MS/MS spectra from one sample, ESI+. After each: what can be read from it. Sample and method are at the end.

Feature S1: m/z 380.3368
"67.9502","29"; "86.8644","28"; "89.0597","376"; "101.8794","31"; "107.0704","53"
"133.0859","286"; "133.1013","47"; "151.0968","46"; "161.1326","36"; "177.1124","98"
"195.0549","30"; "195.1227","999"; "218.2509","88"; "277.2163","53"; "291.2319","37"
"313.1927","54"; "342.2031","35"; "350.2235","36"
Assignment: Tentatively 3,6,9,12-Tetraoxatetracosan-1-ol, CCCCCCCCCCCCOCCOCCOCCOCCO or a related isomer (C20H42O5, [M+NH4]+). Class: Organooxygen compounds. Retention 1330 s.
Structure candidates for C20H42O5 [M+NH4]+, most likely first: 67% 3,6,9,12-Tetraoxatetracosan-1-ol, CCCCCCCCCCCCOCCOCCOCCOCCO; 9% 2-[2-[2-(2-dodecan-2-yloxyethoxy)ethoxy]ethoxy]ethanol, CCCCCCCCCCC(C)OCCOCCOCCOCCO; 6% 2-[2-[2-(2-dodecan-3-yloxyethoxy)ethoxy]ethoxy]ethanol, CCCCCCCCCC(CC)OCCOCCOCCOCCO; 18% not listed
Peak assignments: 107.0704 = C4H11O3+; 133.1013 = C10H13+; 151.0968 = C6H15O4+; 195.1227 = C8H19O5+ (loss of C12H27N)

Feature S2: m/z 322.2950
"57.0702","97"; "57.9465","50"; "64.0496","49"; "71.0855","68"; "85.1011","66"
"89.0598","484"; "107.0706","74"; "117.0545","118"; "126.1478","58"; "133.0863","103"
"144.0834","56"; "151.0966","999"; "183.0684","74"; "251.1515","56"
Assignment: [M+NH4]+ of C17H36O4; probably 2-[2-(2-undecoxyethoxy)ethoxy]ethanol, CCCCCCCCCCCOCCOCCOCCO or a near isomer. Class: Organooxygen compounds. Retention 1331 s.
Structure candidates for C17H36O4 [M+NH4]+, most likely first: 70% 2-[2-(2-undecoxyethoxy)ethoxy]ethanol, CCCCCCCCCCCOCCOCCOCCO; 30% not listed
Peak assignments: 57.0702 = C4H9+; 71.0855 = C5H11+; 85.1011 = C6H13+; 107.0706 = C4H11O3+; 117.0545 = C5H9O3+; 151.0966 = C6H15O4+ (loss of C11H25N)

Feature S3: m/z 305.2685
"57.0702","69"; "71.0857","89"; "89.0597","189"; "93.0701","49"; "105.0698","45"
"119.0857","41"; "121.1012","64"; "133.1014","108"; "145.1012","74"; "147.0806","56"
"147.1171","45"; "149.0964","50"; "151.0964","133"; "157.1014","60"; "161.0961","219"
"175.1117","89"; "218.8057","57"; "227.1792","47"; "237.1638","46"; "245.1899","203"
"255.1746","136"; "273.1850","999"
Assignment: The ion is C17H37O4+. Retention 1334 s.

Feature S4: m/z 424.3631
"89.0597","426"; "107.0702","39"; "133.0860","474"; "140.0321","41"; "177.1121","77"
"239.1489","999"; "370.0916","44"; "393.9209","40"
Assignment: [M+NH4]+ of C22H46O6; probably Laureth-5, CCCCCCCCCCCCOCCOCCOCCOCCOCCO or a near isomer. Class: Organooxygen compounds. Retention 1335 s.
Structure candidates for C22H46O6 [M+NH4]+, most likely first: 48% Laureth-5, CCCCCCCCCCCCOCCOCCOCCOCCOCCO; 17% CCCCCCCCCCC(C)OCCOCCOCCOCCOCCO; 9% CCCCCCCCCC(CC)OCCOCCOCCOCCOCCO; 4% CCCCCCCC(CCCC)OCCOCCOCCOCCOCCO; 22% not listed
Peak assignments: 239.1489 = C10H23O6+ (loss of C12H27N)

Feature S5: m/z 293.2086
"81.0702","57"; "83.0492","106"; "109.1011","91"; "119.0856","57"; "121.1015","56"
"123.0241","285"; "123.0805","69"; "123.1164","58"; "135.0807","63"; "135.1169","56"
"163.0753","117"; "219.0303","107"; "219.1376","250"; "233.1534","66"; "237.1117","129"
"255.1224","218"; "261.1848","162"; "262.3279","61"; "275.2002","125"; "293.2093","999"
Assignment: The ion is C16H30NaO3+. Another ion of the same compound would help confirm this. Retention 1336 s.

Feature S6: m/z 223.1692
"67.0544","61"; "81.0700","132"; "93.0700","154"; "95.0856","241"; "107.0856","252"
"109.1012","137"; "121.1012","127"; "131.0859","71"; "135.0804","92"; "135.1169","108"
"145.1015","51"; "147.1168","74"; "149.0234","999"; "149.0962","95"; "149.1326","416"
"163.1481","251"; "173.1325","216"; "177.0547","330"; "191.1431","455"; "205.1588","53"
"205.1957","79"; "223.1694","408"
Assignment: The ion is C14H23O2+. Retention 1336 s.
Peak assignments: 67.0544 = C5H7+ (loss of C9H16O2); 81.0700 = C6H9+ (loss of C8H14O2); 93.0700 = C7H9+ (loss of C7H14O2); 95.0856 = C7H11+ (loss of C7H12O2); 107.0856 = C8H11+ (loss of C6H12O2); 109.1012 = C8H13+ (loss of C6H10O2); 121.1012 = C9H13+ (loss of C5H10O2); 135.0804 = C9H11O+ (loss of C5H12O); 135.1169 = C10H15+ (loss of C4H8O2); 145.1015 = C11H13+ (loss of C3H10O2); 147.1168 = C11H15+ (loss of C3H8O2); 149.0962 = C10H13O+ (loss of C4H10O); 149.1326 = C11H17+ (loss of C3H6O2); 163.1481 = C12H19+ (loss of C2H4O2); 173.1325 = C13H17+ (loss of CH6O2); 191.1431 = C13H19O+ (loss of CH4O); 205.1588 = C14H21O+ (loss of H2O); 223.1694 = precursor

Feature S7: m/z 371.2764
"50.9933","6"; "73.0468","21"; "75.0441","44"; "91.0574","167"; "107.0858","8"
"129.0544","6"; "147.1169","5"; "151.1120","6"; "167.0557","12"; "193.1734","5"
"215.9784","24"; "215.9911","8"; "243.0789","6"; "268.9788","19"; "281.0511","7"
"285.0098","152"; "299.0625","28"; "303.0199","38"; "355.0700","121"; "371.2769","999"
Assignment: The ion is C19H40NaO5+. Another ion of the same compound would help confirm this. Retention 1337 s.

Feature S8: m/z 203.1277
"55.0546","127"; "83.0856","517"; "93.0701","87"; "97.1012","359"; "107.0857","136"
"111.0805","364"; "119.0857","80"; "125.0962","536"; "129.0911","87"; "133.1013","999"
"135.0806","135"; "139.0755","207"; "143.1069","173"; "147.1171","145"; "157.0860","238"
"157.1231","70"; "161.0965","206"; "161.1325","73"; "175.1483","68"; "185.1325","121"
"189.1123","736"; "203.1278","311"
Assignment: The ion is C10H19O4+. Retention 1339 s.
Peak assignments: 55.0546 = C4H7+ (loss of C6H12O4); 83.0856 = C6H11+ (loss of C4H8O4); 93.0701 = C7H9+ (loss of C3H10O4); 97.1012 = C7H13+ (loss of C3H6O4); 107.0857 = C8H11+ (loss of C2H8O4); 111.0805 = C7H11O+ (loss of C3H8O3); 119.0857 = C9H11+ (loss of CH8O4); 125.0962 = C8H13O+ (loss of C2H6O3); 129.0911 = C7H13O2+ (loss of C3H6O2); 135.0806 = C9H11O+ (loss of CH8O3); 139.0755 = C8H11O2+ (loss of C2H8O2); 143.1069 = C8H15O2+ (loss of C2H4O2); 157.0860 = C8H13O3+ (loss of C2H6O); 157.1231 = C9H17O2+ (loss of CH2O2); 189.1123 = C9H17O4+ (loss of CH2); 203.1278 = precursor

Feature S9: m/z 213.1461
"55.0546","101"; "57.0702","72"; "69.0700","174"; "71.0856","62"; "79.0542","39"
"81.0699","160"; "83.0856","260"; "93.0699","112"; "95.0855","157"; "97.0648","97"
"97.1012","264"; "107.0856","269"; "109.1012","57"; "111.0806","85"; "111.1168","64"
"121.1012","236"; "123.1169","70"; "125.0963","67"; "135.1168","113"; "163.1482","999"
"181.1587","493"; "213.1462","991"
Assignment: Ion formula probably C10H22NaO3+. Retention 1339 s.
Peak assignments: 55.0546 = C4H7+ (loss of C6H15NaO3); 57.0702 = C4H9+ (loss of C6H13NaO3); 69.0700 = C5H9+ (loss of C5H13NaO3); 71.0856 = C5H11+ (loss of C5H11NaO3); 81.0699 = C6H9+ (loss of C4H13NaO3); 83.0856 = C6H11+ (loss of C4H11NaO3); 93.0699 = C7H9+ (loss of C3H13NaO3); 95.0855 = C7H11+ (loss of C3H11NaO3); 97.0648 = C6H9O+ (loss of C4H13NaO2); 97.1012 = C7H13+ (loss of C3H9NaO3); 107.0856 = C8H11+ (loss of C2H11NaO3); 109.1012 = C8H13+ (loss of C2H9NaO3); 111.0806 = C7H11O+ (loss of C3H11NaO2); 111.1168 = C8H15+ (loss of C2H7NaO3); 121.1012 = C9H13+ (loss of CH9NaO3); 123.1169 = C9H15+ (loss of CH7NaO3); 125.0963 = C8H13O+ (loss of C2H9NaO2); 135.1168 = C10H15+ (loss of H7NaO3); 213.1462 = precursor

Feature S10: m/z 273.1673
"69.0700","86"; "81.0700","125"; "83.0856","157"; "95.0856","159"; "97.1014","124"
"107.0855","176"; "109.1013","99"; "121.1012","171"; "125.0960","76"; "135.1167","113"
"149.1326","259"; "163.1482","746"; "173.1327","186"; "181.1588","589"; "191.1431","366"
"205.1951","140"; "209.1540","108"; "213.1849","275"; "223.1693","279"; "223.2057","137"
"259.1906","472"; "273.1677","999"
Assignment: Low-mass fragments fit 173.1327 C13H17+, 163.1482 C12H19+, 149.1326 C11H17+, 135.1167 C10H15+, 121.1012 C9H13+, 109.1013 C8H13+, 107.0855 C8H11+, 97.1014 C7H13+, 95.0856 C7H11+, 83.0856 C6H11+, 81.0700 C6H9+, 69.0700 C5H9+. Formula: undetermined. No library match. Retention 1340 s.

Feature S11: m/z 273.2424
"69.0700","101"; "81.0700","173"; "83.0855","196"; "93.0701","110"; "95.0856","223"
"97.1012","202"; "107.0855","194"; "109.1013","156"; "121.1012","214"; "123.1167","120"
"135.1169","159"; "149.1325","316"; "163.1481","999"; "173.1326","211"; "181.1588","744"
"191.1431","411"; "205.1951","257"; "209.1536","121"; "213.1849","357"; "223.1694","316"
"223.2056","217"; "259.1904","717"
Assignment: Likely formula C16H32O3 ([M+H]+, ion C16H33O3+). Retention 1340 s.

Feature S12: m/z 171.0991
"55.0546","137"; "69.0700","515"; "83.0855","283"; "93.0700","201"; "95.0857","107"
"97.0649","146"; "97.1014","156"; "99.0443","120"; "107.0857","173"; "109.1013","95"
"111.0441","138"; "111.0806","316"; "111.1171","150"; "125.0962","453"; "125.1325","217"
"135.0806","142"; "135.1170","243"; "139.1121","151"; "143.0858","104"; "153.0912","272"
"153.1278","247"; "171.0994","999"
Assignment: Low-mass fragments fit 111.0441 C6H7O2+, 99.0443 C5H7O2+, 97.0649 C6H9O+. Formula: undetermined. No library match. Retention 1341 s.

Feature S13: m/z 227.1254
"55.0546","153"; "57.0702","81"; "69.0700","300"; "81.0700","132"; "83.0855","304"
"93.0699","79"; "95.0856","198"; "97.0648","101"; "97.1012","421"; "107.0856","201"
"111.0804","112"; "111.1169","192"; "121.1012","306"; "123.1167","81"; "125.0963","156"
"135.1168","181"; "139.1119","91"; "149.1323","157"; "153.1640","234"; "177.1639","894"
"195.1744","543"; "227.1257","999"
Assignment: Likely formula C10H20O4 ([M+Na]+, ion C10H20NaO4+). Retention 1341 s.
Peak assignments: 55.0546 = C4H7+ (loss of C6H13NaO4); 57.0702 = C4H9+ (loss of C6H11NaO4); 69.0700 = C5H9+ (loss of C5H11NaO4); 81.0700 = C6H9+ (loss of C4H11NaO4); 83.0855 = C6H11+ (loss of C4H9NaO4); 93.0699 = C7H9+ (loss of C3H11NaO4); 95.0856 = C7H11+ (loss of C3H9NaO4); 97.0648 = C6H9O+ (loss of C4H11NaO3); 97.1012 = C7H13+ (loss of C3H7NaO4); 107.0856 = C8H11+ (loss of C2H9NaO4); 111.0804 = C7H11O+ (loss of C3H9NaO3); 111.1169 = C8H15+ (loss of C2H5NaO4); 121.1012 = C9H13+ (loss of CH7NaO4); 123.1167 = C9H15+ (loss of CH5NaO4); 125.0963 = C8H13O+ (loss of C2H7NaO3); 135.1168 = C10H15+ (loss of H5NaO4); 139.1119 = C9H15O+ (loss of CH5NaO3); 227.1257 = precursor

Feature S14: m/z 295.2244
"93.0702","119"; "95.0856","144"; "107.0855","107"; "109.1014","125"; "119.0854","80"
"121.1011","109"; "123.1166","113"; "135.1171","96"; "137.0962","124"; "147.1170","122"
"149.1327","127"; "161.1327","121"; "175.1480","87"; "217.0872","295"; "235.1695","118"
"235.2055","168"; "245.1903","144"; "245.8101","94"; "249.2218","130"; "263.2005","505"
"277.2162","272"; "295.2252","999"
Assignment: Low-mass fragments fit 95.0856 C7H11+, 93.0702 C7H9+. Formula: undetermined. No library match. Retention 1342 s.

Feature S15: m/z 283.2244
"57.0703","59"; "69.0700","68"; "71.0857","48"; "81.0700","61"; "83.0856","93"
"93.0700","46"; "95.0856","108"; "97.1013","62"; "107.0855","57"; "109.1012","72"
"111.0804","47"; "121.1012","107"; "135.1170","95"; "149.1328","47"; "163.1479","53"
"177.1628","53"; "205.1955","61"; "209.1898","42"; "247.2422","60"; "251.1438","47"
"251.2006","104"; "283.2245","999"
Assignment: Low-mass fragments fit 83.0856 C6H11+, 81.0700 C6H9+, 71.0857 C5H11+, 69.0700 C5H9+, 57.0703 C4H9+. Formula: undetermined. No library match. Retention 1344 s.

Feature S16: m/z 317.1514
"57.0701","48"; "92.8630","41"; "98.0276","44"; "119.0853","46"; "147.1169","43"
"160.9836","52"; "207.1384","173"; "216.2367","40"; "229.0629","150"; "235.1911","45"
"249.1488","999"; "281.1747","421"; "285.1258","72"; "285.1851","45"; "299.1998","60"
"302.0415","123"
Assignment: Mass differences fit HCl to 281.1747. Tentative formulas, best first: C16H26ClO4+ (64% of fragment height). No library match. Retention 1344 s.

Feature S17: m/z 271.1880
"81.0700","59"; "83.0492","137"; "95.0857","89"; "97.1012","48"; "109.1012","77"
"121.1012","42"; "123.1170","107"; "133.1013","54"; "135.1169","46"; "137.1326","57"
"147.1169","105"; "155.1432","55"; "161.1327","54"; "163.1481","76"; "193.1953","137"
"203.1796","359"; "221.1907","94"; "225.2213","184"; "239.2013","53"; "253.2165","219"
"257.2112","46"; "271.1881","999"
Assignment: Formula: undetermined. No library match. Retention 1345 s.

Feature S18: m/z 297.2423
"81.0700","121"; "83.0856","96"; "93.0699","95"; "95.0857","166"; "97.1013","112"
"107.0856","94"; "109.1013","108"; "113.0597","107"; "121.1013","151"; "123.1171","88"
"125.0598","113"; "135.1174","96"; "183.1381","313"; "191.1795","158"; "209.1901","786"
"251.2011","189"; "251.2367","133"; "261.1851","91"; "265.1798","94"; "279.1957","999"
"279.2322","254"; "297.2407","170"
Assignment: The ion is C18H33O3+. Retention 1346 s.
Peak assignments: 81.0700 = C6H9+; 83.0856 = C6H11+; 93.0699 = C7H9+; 95.0857 = C7H11+; 97.1013 = C7H13+; 107.0856 = C8H11+ (loss of C10H22O3); 109.1013 = C8H13+ (loss of C10H20O3); 113.0597 = C6H9O2+ (loss of C12H24O); 121.1013 = C9H13+ (loss of C9H20O3); 123.1171 = C9H15+ (loss of C9H18O3); 125.0598 = C7H9O2+ (loss of C11H24O); 135.1174 = C10H15+ (loss of C8H18O3); 183.1381 = C11H19O2+ (loss of C7H14O); 191.1795 = C14H23+ (loss of C4H10O3); 209.1901 = C14H25O+ (loss of C4H8O2); 251.2011 = C16H27O2+ (loss of C2H6O); 251.2367 = C17H31O+ (loss of CH2O2); 279.2322 = C18H31O2+ (loss of H2O); 297.2407 = precursor

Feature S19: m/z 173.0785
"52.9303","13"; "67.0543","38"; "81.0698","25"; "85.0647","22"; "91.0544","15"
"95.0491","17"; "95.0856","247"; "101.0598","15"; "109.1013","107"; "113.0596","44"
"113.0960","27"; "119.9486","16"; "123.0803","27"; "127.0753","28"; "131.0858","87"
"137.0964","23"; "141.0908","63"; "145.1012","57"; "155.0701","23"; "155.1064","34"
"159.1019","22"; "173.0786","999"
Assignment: Ion formula probably C6H14NaO4+. This spectrum alone may not be enough to confirm it. Retention 1354 s.

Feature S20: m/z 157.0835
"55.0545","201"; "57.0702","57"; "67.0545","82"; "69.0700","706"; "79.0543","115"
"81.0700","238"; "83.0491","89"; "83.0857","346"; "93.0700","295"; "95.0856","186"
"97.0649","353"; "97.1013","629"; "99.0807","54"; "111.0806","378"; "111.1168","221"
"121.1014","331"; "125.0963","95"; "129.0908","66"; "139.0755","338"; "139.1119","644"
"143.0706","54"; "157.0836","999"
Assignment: Likely formula C6H14O3 ([M+Na]+, ion C6H14NaO3+). Retention 1357 s.

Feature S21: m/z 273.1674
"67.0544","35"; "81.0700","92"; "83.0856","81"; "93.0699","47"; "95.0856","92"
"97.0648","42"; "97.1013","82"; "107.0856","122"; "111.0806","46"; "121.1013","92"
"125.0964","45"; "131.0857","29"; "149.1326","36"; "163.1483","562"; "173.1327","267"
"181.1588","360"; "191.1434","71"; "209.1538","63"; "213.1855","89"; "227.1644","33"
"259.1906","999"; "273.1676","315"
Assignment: Low-mass fragments fit 173.1327 C13H17+, 163.1483 C12H19+, 121.1013 C9H13+, 107.0856 C8H11+, 97.1013 C7H13+, 95.0856 C7H11+, 83.0856 C6H11+, 81.0700 C6H9+. Formula: undetermined. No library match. Retention 1361 s.

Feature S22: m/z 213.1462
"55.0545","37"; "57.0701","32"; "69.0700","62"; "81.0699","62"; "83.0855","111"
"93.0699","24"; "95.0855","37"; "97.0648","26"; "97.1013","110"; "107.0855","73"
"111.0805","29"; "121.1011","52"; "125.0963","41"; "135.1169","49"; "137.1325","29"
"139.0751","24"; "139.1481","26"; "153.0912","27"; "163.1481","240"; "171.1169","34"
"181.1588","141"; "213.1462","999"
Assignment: Ion formula probably C10H22NaO3+. Retention 1362 s.
Peak assignments: 55.0545 = C4H7+ (loss of C6H15NaO3); 57.0701 = C4H9+ (loss of C6H13NaO3); 69.0700 = C5H9+ (loss of C5H13NaO3); 81.0699 = C6H9+ (loss of C4H13NaO3); 83.0855 = C6H11+ (loss of C4H11NaO3); 93.0699 = C7H9+ (loss of C3H13NaO3); 95.0855 = C7H11+ (loss of C3H11NaO3); 97.0648 = C6H9O+ (loss of C4H13NaO2); 97.1013 = C7H13+ (loss of C3H9NaO3); 107.0855 = C8H11+ (loss of C2H11NaO3); 111.0805 = C7H11O+ (loss of C3H11NaO2); 121.1011 = C9H13+ (loss of CH9NaO3); 125.0963 = C8H13O+ (loss of C2H9NaO2); 135.1169 = C10H15+ (loss of H7NaO3); 137.1325 = C10H17+ (loss of H5NaO3); 139.1481 = C10H19+ (loss of H3NaO3); 213.1462 = precursor

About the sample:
Source given for the study: environmental samples
Study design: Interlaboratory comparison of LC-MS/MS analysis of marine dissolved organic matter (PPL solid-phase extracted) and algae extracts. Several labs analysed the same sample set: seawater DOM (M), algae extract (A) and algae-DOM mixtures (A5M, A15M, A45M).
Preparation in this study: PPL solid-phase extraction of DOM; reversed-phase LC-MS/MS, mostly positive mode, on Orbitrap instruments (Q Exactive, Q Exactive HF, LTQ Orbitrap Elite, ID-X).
Material: algae extract 5% in marine DOM
Extract: PPL solid-phase extraction
Method: laboratory 24
Project: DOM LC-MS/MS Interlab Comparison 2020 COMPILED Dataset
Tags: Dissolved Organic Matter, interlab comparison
